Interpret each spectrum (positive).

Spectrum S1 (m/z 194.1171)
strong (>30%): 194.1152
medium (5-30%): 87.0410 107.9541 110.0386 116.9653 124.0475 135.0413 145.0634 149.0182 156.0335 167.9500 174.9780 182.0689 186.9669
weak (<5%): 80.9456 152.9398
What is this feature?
Tentative composition C11H16NO2+. A better scan would help confirm this. Retention 2.3 min.

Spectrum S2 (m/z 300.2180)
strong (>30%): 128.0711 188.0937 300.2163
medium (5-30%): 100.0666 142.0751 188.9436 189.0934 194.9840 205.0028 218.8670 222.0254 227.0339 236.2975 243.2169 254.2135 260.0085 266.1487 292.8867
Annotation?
Tentative composition C16H30NO4+. A better scan would help confirm this. Retention 2.8 min.

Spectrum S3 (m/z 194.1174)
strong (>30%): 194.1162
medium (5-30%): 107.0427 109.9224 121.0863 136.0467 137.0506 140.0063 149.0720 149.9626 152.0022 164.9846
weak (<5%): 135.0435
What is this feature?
Tentative composition C11H16NO2+. Retention 2.3 min.

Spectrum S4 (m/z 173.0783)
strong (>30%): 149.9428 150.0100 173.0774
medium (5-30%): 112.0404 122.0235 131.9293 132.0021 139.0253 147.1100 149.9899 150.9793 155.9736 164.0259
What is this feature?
Tentative composition C6H14NaO4+. The call may need more than this one scan. Much of the strong signal is not assigned to this ion. Retention 2.3 min.

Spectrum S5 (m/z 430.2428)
strong (>30%): 216.1226 [C10H18NO4+] 430.2425 [C21H36NO8+ (precursor)]
medium (5-30%): 123.1158 [C9H15+] 159.0641 [C7H11O4+ from *CCOC(=O)CCC(=O)OC]
weak (<5%): 78.8743 81.0676 87.0441 115.0407 124.1197 176.0913 [C7H14NO4+] 217.1260 242.1368 [C12H20NO4+ (loss of C9H16O4)] 255.1496
Which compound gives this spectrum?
Likely COC(=O)CCC(=O)OCCN1C(C)(C)CC(OC(=O)CCC(=O)OC)CC1(C)C (C21H35NO8, [M+H]+). Likely class: Carboxylic acids and derivatives. Retention 2.3 min.
Structure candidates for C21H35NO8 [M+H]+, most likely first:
0.76 COC(=O)CCC(=O)OCCN1C(C)(C)CC(OC(=O)CCC(=O)OC)CC1(C)C
0.24 none of these

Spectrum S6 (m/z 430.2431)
strong (>30%): 216.1226 [C10H18NO4+] 430.2425 [C21H36NO8+ (precursor)]
medium (5-30%): 159.0647 [C7H11O4+ from *CCOC(=O)CCC(=O)OC]
weak (<5%): 80.0245 81.0679 115.0379 [C5H7O3+ from *C(=O)CCC(=O)OC] 123.1165 [C9H15+] 176.0927 217.1268 242.1352 243.1421 261.0411 274.8297 298.2032 299.2016 377.3863 379.9449 414.9803
What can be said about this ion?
Likely COC(=O)CCC(=O)OCCN1C(C)(C)CC(OC(=O)CCC(=O)OC)CC1(C)C (C21H35NO8, [M+H]+). Retention 2.3 min.
Structure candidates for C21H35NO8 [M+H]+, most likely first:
0.75 COC(=O)CCC(=O)OCCN1C(C)(C)CC(OC(=O)CCC(=O)OC)CC1(C)C
0.25 none of these

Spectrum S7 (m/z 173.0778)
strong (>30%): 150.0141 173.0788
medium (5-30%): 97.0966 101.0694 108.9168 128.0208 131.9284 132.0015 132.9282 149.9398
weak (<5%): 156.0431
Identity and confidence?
Neutral losses: C2H7N to 128.0208. Retention 2.8 min.

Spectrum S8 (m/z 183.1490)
strong (>30%): 156.1382 [C9H18NO+ (loss of HCN)] 183.1481 [C10H19N2O+ (precursor)]
medium (5-30%): 119.9611 137.9759 140.0547 141.9601 142.9594 151.0726 159.9681 167.0538 176.9797
weak (<5%): 85.0615 97.9697 107.0823 125.9868 155.0418 156.1123 159.0552
What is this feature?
Ion C10H19N2O+, likely [M+H]+ of C10H18N2O; structure open. A better scan would help confirm this. Retention 2.6 min.

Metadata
Instrument: maXis
Run details: run type: pooled QC
Title: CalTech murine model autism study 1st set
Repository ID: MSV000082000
